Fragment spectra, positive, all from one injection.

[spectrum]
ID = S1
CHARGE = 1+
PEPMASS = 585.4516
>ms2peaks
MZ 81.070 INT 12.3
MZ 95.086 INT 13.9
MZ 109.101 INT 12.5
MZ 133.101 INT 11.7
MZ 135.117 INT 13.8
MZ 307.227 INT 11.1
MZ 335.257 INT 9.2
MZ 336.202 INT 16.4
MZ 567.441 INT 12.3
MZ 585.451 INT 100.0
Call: Ion formula probably C37H61O5+. Estimated probability 0.74. Elutes at 9.0 min.
Annotated peaks: 81.070 C6H9+; 95.086 C7H11+; 109.101 C8H13+; 133.101 C10H13+; 135.117 C10H15+; 307.227 C19H31O3+; 335.257 C21H35O3+; 567.441 C37H59O4+; 585.451 precursor

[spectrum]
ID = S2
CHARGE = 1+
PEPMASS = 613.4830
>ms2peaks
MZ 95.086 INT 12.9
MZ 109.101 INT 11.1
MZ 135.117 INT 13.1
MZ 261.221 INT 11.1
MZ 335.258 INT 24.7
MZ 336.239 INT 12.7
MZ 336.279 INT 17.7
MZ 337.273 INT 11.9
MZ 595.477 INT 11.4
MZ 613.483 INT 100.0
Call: Ion formula probably C39H65O5+. Elutes at 8.9 min.
Annotated peaks: 95.086 C7H11+; 109.101 C8H13+; 135.117 C10H15+; 261.221 C18H29O+; 335.258 C21H35O3+; 337.273 C21H37O3+; 613.483 precursor

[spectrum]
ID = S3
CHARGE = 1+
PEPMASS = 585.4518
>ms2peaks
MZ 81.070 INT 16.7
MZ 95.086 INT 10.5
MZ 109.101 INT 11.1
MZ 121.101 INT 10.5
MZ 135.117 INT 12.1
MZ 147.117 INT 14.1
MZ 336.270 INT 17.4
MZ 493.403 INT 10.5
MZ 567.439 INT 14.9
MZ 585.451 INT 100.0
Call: Ion formula probably C37H61O5+. Estimated probability 0.74. Elutes at 9.0 min.
Annotated peaks: 81.070 C6H9+; 95.086 C7H11+; 109.101 C8H13+; 121.101 C9H13+; 135.117 C10H15+; 147.117 C11H15+; 493.403 C34H53O2+; 567.439 C37H59O4+; 585.451 precursor

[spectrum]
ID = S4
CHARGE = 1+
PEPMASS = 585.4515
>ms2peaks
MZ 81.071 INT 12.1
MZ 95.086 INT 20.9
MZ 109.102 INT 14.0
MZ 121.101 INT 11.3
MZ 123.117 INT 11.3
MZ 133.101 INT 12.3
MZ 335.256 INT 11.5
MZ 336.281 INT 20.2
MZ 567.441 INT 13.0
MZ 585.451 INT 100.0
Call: Ion formula probably C37H61O5+. This scan alone may not settle the call. Estimated probability 0.77. Elutes at 9.0 min.
Annotated peaks: 81.071 C6H9+; 95.086 C7H11+; 109.102 C8H13+; 121.101 C9H13+; 123.117 C9H15+; 133.101 C10H13+; 336.281 C25H36+•; 567.441 C37H59O4+; 585.451 precursor

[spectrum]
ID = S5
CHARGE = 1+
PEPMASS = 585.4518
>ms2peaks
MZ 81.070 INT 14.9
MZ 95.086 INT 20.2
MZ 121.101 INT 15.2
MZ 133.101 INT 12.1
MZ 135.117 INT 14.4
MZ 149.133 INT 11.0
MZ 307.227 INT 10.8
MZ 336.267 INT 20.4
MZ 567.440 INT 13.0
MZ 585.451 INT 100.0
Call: Ion formula probably C37H61O5+. Estimated probability 0.78. Elutes at 9.0 min.
Annotated peaks: 81.070 C6H9+; 95.086 C7H11+; 121.101 C9H13+; 133.101 C10H13+; 135.117 C10H15+; 149.133 C11H17+; 307.227 C19H31O3+; 336.267 C21H36O3+•; 567.440 C37H59O4+; 585.451 precursor

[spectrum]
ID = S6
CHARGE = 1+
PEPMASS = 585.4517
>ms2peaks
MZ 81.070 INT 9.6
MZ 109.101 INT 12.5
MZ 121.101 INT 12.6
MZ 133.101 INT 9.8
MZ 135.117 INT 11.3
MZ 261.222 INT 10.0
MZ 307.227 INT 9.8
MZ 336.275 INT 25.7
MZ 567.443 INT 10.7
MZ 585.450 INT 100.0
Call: Ion formula probably C37H61O5+. Estimated probability 0.81. Elutes at 9.0 min.
Annotated peaks: 81.070 C6H9+; 109.101 C8H13+; 121.101 C9H13+; 133.101 C10H13+; 135.117 C10H15+; 261.222 C18H29O+; 307.227 C19H31O3+; 567.443 C37H59O4+; 585.450 precursor

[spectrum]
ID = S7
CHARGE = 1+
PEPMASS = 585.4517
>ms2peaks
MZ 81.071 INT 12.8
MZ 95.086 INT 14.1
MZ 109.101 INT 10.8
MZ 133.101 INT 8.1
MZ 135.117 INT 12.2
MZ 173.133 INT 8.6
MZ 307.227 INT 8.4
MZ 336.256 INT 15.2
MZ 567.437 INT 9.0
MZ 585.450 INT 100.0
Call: Ion formula probably C37H61O5+. Estimated probability 0.74. Elutes at 9.0 min.
Annotated peaks: 81.071 C6H9+; 95.086 C7H11+; 109.101 C8H13+; 133.101 C10H13+; 135.117 C10H15+; 173.133 C13H17+; 307.227 C19H31O3+; 585.450 precursor

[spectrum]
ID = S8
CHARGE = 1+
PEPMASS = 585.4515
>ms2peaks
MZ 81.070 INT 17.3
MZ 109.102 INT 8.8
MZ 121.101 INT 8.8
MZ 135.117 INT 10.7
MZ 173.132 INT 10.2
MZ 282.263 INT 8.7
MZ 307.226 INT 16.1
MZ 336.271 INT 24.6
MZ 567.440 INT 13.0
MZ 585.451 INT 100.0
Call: Ion formula probably C37H61O5+. Estimated probability 0.55. Elutes at 9.1 min.
Annotated peaks: 81.070 C6H9+; 109.102 C8H13+; 121.101 C9H13+; 135.117 C10H15+; 173.132 C13H17+; 307.226 C19H31O3+; 567.440 C37H59O4+; 585.451 precursor

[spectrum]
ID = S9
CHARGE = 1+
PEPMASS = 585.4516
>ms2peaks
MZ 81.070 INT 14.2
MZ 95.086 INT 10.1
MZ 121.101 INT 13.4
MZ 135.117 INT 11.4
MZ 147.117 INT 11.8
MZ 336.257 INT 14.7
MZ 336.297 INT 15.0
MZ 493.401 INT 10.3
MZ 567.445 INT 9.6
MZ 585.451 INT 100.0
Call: Ion formula probably C37H61O5+. Estimated probability 0.79. Elutes at 9.1 min.
Annotated peaks: 81.070 C6H9+; 95.086 C7H11+; 121.101 C9H13+; 135.117 C10H15+; 147.117 C11H15+; 585.451 precursor

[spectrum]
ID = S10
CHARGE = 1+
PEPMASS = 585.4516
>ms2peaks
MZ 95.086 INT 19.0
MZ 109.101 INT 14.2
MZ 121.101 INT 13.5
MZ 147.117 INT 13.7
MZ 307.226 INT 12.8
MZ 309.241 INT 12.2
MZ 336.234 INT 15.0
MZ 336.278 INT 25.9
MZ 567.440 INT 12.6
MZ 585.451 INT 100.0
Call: Ion formula probably C37H61O5+. Estimated probability 0.90. Elutes at 9.0 min.
Annotated peaks: 95.086 C7H11+; 109.101 C8H13+; 121.101 C9H13+; 147.117 C11H15+; 307.226 C19H31O3+; 309.241 C19H33O3+; 567.440 C37H59O4+; 585.451 precursor

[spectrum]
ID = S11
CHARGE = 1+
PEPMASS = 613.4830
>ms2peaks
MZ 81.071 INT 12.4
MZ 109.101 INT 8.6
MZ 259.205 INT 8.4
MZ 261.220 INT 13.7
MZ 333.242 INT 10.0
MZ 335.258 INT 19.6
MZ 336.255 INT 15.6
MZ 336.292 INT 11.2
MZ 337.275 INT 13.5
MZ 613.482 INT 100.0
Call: Ion formula probably C39H65O5+. Elutes at 9.0 min.
Annotated peaks: 81.071 C6H9+; 109.101 C8H13+; 259.205 C18H27O+; 333.242 C21H33O3+; 335.258 C21H35O3+; 337.275 C21H37O3+; 613.482 precursor

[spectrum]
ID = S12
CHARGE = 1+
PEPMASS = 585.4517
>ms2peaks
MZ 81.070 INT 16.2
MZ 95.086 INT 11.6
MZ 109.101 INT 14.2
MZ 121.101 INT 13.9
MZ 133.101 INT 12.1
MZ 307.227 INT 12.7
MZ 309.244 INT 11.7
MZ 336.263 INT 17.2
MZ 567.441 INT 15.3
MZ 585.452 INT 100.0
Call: The ion is C37H61O5+. Estimated probability 0.96. Elutes at 9.0 min.
Annotated peaks: 81.070 C6H9+; 95.086 C7H11+; 109.101 C8H13+; 121.101 C9H13+; 133.101 C10H13+; 307.227 C19H31O3+; 309.244 C19H33O3+; 567.441 C37H59O4+; 585.452 precursor

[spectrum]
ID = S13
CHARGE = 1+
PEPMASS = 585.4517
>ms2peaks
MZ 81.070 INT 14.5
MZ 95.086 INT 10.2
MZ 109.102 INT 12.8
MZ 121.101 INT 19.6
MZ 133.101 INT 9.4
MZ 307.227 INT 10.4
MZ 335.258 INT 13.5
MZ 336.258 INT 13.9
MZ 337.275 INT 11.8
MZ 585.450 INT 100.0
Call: Likely formula C37H60O5 ([M+H]+, ion C37H61O5+). Estimated probability 0.74. Elutes at 9.0 min.
Annotated peaks: 81.070 C6H9+; 95.086 C7H11+; 109.102 C8H13+; 121.101 C9H13+; 133.101 C10H13+; 307.227 C19H31O3+; 335.258 C21H35O3+; 337.275 C21H37O3+; 585.450 precursor

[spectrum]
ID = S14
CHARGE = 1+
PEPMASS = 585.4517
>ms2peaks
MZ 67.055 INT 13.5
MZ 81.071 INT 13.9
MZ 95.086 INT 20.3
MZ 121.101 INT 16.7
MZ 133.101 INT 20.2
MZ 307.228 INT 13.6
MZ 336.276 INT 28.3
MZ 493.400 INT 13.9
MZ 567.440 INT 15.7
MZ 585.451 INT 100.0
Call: Ion formula probably C37H61O5+. Estimated probability 0.81. Elutes at 9.0 min.
Annotated peaks: 67.055 C5H7+; 81.071 C6H9+; 95.086 C7H11+; 121.101 C9H13+; 133.101 C10H13+; 307.228 C19H31O3+; 567.440 C37H59O4+; 585.451 precursor

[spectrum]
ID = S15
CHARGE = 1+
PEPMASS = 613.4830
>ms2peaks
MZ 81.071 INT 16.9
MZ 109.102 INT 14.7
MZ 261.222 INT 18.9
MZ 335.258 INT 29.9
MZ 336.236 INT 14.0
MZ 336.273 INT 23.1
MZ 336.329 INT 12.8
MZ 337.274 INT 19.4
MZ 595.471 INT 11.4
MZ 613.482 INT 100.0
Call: Ion formula probably C39H65O5+. Elutes at 9.0 min.
Annotated peaks: 81.071 C6H9+; 109.102 C8H13+; 261.222 C18H29O+; 335.258 C21H35O3+; 337.274 C21H37O3+; 595.471 C39H63O4+; 613.482 precursor

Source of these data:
Species: Tanacetum parthenium
Mass spectrometer: Orbitrap Fusion
Study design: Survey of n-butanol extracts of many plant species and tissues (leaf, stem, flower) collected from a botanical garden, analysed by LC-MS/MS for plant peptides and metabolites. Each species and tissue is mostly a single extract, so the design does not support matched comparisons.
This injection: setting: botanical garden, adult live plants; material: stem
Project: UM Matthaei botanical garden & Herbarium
